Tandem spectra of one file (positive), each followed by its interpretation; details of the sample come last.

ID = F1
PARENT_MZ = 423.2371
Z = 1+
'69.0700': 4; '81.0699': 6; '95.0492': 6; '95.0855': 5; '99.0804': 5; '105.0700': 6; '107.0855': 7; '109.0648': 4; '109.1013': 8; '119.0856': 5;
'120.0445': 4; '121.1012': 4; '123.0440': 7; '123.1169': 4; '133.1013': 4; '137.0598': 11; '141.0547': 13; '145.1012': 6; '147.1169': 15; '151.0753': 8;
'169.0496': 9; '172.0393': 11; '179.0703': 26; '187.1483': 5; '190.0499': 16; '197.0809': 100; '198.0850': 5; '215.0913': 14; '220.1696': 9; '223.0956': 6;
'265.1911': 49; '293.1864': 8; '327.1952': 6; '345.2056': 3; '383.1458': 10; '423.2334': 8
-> Tentative composition C23H35O7+. This ion alone may not settle the call. Retention 4.9 min.
Peaks: 81.0699 C6H9+; 95.0492 C6H7O+; 95.0855 C7H11+; 99.0804 C6H11O+; 105.0700 C8H9+; 107.0855 C8H11+; 109.0648 C7H9O+; 109.1013 C8H13+; 119.0856 C9H11+; 123.0440 C7H7O2+; 133.1013 C10H13+; 137.0598 C8H9O2+; 141.0547 C7H9O3+; 145.1012 C11H13+; 147.1169 C11H15+; 151.0753 C9H11O2+; 169.0496 C8H9O4+; 179.0703 C10H11O3+; 187.1483 C14H19+; 197.0809 C10H13O4+; 215.0913 C10H15O5+; 223.0956 C12H15O4+; 327.1952 C21H27O3+; 423.2334 precursor

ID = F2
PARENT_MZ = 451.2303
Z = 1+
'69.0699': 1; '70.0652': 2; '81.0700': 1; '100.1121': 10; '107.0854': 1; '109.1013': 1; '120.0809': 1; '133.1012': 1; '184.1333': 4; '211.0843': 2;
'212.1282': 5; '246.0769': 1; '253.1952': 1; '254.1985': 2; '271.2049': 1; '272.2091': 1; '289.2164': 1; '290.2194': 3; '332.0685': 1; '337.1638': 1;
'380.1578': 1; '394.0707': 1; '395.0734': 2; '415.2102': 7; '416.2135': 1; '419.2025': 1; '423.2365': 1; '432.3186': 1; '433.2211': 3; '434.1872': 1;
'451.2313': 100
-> Precursor loses CO to 423.2365, 2 H2O to 415.2102. Low-mass fragments fit 133.1012 C10H13+, 120.0809 C8H10N+, 109.1013 C8H13+, 107.0854 C8H11+, 100.1121 C6H14N+, 81.0700 C6H9+, 70.0652 C4H8N+, 69.0699 C5H9+. Commonly read as 70.0652 (proline immonium), though other structures fit. Retention 4.8 min.

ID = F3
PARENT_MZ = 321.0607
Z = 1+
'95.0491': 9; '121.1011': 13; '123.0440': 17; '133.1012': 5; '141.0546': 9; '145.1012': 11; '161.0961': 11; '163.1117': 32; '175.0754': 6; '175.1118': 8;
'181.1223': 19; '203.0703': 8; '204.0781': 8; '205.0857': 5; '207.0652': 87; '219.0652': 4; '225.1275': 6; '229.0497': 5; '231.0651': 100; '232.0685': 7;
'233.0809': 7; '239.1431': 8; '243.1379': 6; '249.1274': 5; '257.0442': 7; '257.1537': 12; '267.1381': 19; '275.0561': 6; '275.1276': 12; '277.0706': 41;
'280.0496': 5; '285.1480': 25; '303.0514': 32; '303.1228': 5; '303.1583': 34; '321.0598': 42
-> Tentatively alternarian acid, COc1cc(O)c(C(=O)O)c(-c2c(C)cc(C(=O)O)oc2=O)c1 or a related isomer (C15H12O8, [M+H]+). Retention 4.9 min.
Peaks: 95.0491 C6H7O+; 123.0440 C7H7O2+; 141.0546 C7H9O3+; 175.0754 C11H11O2+; 203.0703 C12H11O3+; 205.0857 C12H13O3+; 207.0652 C11H11O4+; 219.0652 C12H11O4+; 229.0497 C13H9O4+; 231.0651 C13H11O4+; 233.0809 C13H13O4+; 257.0442 C14H9O5+; 275.0561 C14H11O6+; 277.0706 C14H13O6+; 321.0598 precursor
Chance of each structure for C15H12O8 [M+H]+: alternarian acid, COc1cc(O)c(C(=O)O)c(-c2c(C)cc(C(=O)O)oc2=O)c1, p=9%; Alternatain B, COc1cc(O)c(C(=O)O)c(-c2cc(=O)oc(C(=O)O)c2C)c1, p=5%; not listed, p=86%

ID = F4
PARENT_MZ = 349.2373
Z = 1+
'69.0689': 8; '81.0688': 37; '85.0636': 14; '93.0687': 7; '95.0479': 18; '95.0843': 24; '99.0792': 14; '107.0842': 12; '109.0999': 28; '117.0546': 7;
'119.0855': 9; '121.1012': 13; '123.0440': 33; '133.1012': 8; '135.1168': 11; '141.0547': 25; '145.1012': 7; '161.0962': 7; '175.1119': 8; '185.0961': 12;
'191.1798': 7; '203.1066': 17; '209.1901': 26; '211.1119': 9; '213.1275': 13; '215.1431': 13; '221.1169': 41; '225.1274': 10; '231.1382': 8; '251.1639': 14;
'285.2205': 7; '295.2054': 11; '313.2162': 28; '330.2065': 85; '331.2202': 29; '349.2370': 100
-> The ion is C21H33O4+. A better scan would help confirm this. Retention 4.9 min.

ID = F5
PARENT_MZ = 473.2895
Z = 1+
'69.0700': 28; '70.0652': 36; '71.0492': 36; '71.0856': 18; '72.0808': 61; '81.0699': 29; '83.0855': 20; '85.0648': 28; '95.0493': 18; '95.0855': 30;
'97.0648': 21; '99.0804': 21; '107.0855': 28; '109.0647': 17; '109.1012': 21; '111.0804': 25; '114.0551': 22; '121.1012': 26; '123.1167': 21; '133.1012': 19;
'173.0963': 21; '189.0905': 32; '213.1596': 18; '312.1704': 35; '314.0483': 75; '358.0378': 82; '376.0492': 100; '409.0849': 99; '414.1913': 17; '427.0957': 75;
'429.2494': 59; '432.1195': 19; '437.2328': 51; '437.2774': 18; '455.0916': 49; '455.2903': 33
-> Low-mass fragments fit 133.1012 C10H13+, 123.1167 C9H15+, 114.0551 C5H8NO2+, 111.0804 C7H11O+, 109.1012 C8H13+, 109.0647 C7H9O+, 107.0855 C8H11+, 99.0804 C6H11O+, 97.0648 C6H9O+, 95.0855 C7H11+, 95.0493 C6H7O+, 85.0648 C5H9O+, 83.0855 C6H11+, 81.0699 C6H9+, 72.0808 C4H10N+, 71.0856 C5H11+, 71.0492 C4H7O+, 70.0652 C4H8N+, 69.0700 C5H9+. Commonly read as 70.0652 (proline immonium), though other structures fit. Retention 4.9 min.

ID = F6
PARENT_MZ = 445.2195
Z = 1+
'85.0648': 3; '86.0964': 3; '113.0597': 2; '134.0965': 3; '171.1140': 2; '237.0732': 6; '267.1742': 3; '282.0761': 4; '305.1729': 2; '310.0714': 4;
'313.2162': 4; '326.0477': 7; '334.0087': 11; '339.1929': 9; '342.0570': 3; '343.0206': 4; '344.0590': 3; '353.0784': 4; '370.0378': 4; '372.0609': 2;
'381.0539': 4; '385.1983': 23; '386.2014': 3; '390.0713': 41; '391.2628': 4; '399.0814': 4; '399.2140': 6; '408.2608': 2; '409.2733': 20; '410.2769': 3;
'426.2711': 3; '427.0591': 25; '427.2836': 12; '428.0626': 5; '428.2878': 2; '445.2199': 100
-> Likely formula C23H34O7 ([M+Na]+, ion C23H34NaO7+). Retention 4.9 min.

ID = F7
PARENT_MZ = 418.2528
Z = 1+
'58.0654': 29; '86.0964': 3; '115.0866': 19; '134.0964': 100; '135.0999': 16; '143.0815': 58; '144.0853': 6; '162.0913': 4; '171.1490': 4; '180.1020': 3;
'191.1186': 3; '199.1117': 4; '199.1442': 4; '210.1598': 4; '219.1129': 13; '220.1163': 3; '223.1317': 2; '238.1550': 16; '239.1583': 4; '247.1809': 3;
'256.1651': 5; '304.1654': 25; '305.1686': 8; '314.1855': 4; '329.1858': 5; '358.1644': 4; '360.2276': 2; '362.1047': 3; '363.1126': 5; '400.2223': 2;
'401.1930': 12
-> Likely formula C22H32N4O4 ([M+H]+, ion C22H33N4O4+). The selected precursor is its M+1 isotope peak. Retention 5.0 min.

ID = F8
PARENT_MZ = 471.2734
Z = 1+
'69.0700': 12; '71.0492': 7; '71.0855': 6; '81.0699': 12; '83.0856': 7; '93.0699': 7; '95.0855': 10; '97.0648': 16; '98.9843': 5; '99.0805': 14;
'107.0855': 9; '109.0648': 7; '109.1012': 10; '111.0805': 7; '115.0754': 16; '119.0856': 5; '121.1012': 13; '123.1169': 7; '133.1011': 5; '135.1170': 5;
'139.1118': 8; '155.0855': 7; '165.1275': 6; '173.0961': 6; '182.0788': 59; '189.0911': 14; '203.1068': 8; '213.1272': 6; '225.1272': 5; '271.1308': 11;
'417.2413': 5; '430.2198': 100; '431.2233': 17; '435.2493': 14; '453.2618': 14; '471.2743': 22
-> The ion is C28H39O6+. A better scan would help confirm this. Retention 5.0 min.
Peaks: 69.0700 C5H9+; 71.0492 C4H7O+; 71.0855 C5H11+; 81.0699 C6H9+; 83.0856 C6H11+; 93.0699 C7H9+; 95.0855 C7H11+; 97.0648 C6H9O+; 99.0805 C6H11O+; 107.0855 C8H11+; 109.0648 C7H9O+; 109.1012 C8H13+; 111.0805 C7H11O+; 115.0754 C6H11O2+; 119.0856 C9H11+; 123.1169 C9H15+; 133.1011 C10H13+; 135.1170 C10H15+; 139.1118 C9H15O+; 155.0855 C12H11+; 165.1275 C11H17O+; 173.0961 C12H13O+; 189.0911 C12H13O2+; 203.1068 C13H15O2+; 213.1272 C15H17O+; 225.1272 C16H17O+; 417.2413 C28H33O3+; 471.2743 precursor
Chance of each structure for C28H38O6 [M+H]+: Asperfloketal B, Cc1c2c(cc3c1C(O)C1OC(=O)CC4C(C)C5OC3(OC5C(C)C(C)C)C41C)CC(O)CC2, p=16%; CC1C(O)C2(OC1(C)C)OC13CCC(C2C)C1(C)C(O)C=C1C3=CC(O)C2=CC(=O)CCC12C, p=12%; Asperfloketal A, Cc1c2c(cc3c1C(O)C1OC(=O)CC4C(C)C5OC3(OC5C(C)C(C)C)C41C)CCC(O)C2, p=6%; Blazeispirol V1, CC1C(O)C2(OC1(C)C)OC13CCC(C2C)C1(C)C=CC1=C3C(O)C(O)C2=CC(=O)CCC21C, p=3%; not listed, p=63%

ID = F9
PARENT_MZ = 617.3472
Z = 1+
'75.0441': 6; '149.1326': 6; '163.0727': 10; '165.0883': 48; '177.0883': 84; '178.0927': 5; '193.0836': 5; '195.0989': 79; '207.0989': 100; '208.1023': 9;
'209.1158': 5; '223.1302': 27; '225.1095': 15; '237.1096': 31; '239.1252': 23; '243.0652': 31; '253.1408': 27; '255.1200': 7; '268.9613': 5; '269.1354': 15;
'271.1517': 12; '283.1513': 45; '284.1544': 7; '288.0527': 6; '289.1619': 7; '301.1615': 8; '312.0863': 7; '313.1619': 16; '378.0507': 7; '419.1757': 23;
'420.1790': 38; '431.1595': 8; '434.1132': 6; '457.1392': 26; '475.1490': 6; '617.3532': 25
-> Low-mass fragments fit 149.1326 C11H17+, 75.0441 C3H7O2+. Retention 5.0 min.

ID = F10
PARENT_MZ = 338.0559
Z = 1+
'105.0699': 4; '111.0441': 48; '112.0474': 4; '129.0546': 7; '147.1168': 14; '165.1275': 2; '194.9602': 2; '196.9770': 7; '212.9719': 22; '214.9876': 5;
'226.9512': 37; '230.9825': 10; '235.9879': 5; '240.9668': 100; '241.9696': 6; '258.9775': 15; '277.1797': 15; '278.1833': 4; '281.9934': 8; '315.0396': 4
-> Likely inorganic or metal-containing ion. A better scan would help confirm this. Retention 5.0 min.

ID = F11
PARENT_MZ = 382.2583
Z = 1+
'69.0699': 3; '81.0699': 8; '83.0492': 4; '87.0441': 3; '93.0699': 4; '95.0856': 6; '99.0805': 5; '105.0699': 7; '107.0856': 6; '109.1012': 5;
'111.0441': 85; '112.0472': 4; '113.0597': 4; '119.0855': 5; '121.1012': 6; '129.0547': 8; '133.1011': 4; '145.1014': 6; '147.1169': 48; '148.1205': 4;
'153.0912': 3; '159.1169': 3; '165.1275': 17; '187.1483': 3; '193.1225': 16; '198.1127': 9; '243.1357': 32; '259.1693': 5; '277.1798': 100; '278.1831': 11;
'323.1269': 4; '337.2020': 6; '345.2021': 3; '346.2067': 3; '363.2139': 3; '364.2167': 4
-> Likely formula C21H32O5 ([M+NH4]+, ion C21H36NO5+). Retention 4.9 min.
Peaks: 81.0699 C6H9+; 83.0492 C5H7O+; 93.0699 C7H9+; 95.0856 C7H11+; 99.0805 C6H11O+; 105.0699 C8H9+; 107.0856 C8H11+; 109.1012 C8H13+; 111.0441 C6H7O2+; 119.0855 C9H11+; 129.0547 C6H9O3+; 145.1014 C11H13+; 147.1169 C11H15+; 165.1275 C11H17O+; 193.1225 C12H17O2+; 198.1127 C10H16NO3+; 277.1798 C17H25O3+; 337.2020 C19H29O5+

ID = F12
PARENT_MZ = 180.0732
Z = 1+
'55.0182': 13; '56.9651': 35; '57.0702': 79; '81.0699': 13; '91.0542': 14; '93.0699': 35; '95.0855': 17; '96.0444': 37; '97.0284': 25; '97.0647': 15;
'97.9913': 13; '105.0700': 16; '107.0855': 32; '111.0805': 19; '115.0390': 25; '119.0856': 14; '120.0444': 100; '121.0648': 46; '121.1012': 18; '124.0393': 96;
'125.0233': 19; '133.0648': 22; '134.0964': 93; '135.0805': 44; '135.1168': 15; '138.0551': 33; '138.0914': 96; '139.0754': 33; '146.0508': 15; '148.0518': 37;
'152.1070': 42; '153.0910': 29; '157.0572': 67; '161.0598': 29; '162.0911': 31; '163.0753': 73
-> Low-mass fragments fit 134.0964 C9H12N+, 119.0856 C9H11+, 107.0855 C8H11+, 105.0700 C8H9+, 97.0284 C5H5O2+, 96.0444 C5H6NO+, 57.0702 C4H9+, 55.0182 C3H3O+. Retention 5.0 min.

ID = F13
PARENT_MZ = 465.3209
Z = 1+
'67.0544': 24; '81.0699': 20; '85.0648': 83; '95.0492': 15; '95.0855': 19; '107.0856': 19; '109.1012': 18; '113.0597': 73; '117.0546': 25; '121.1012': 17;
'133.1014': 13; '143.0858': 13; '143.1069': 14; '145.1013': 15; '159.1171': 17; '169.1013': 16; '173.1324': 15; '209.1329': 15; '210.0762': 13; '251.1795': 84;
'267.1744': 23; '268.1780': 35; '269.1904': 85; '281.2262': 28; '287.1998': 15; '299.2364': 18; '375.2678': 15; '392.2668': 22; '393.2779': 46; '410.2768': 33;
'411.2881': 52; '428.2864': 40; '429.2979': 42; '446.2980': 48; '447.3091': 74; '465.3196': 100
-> Likely formula C27H44O6 ([M+H]+, ion C27H45O6+). Retention 4.9 min.
Peaks: 67.0544 C5H7+; 81.0699 C6H9+; 85.0648 C5H9O+; 95.0492 C6H7O+; 95.0855 C7H11+; 107.0856 C8H11+; 109.1012 C8H13+; 113.0597 C6H9O2+; 117.0546 C5H9O3+; 133.1014 C10H13+; 143.0858 C11H11+; 143.1069 C8H15O2+; 145.1013 C11H13+; 159.1171 C12H15+; 169.1013 C13H13+; 173.1324 C13H17+; 209.1329 C16H17+; 251.1795 C19H23+; 287.1998 C19H27O2+; 299.2364 C21H31O+; 375.2678 C27H35O+; 393.2779 C27H37O2+; 411.2881 C27H39O3+; 447.3091 C27H43O5+; 465.3196 precursor

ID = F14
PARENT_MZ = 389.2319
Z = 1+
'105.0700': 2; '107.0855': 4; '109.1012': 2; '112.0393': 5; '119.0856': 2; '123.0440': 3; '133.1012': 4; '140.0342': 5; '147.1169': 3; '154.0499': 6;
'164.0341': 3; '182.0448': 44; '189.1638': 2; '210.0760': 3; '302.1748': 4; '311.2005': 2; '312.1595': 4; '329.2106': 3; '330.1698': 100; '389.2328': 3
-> The ion is C23H33O5+. A better scan would help confirm this. Some main peaks are unassigned, so the spectrum may be mixed. Retention 4.9 min.

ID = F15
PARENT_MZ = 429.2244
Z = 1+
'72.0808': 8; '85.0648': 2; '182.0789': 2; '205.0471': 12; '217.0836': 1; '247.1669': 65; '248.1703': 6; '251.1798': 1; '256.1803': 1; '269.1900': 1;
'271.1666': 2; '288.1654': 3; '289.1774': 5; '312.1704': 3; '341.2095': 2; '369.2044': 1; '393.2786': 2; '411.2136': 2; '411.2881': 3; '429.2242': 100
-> Tentative composition C23H34NaO6+. Retention 5.0 min.
Peaks: 205.0471 C9H10NaO4+; 247.1669 C14H24NaO2+; 289.1774 C16H26NaO3+; 429.2242 precursor

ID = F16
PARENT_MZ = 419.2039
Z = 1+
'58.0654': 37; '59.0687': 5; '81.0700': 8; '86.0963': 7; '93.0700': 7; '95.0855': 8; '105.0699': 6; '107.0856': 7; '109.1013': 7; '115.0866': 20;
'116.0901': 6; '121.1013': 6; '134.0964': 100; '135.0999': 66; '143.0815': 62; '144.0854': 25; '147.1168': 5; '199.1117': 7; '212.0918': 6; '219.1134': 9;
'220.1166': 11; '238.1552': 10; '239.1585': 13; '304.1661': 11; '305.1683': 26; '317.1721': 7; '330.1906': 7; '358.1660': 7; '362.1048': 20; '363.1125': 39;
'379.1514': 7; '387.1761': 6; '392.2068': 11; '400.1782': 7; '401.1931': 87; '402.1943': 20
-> Likely formula C21H32O7 ([M+Na]+, ion C21H32NaO7+). Retention 5.0 min.

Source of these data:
Species: Alternaria
Mass spectrometer: Q Exactive
Extract: ethyl acetate
Method: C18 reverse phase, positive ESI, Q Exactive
Material: fungal culture extract
Time: 3 weeks
Title: Chemical and Genetic Fungal Diversity
MassIVE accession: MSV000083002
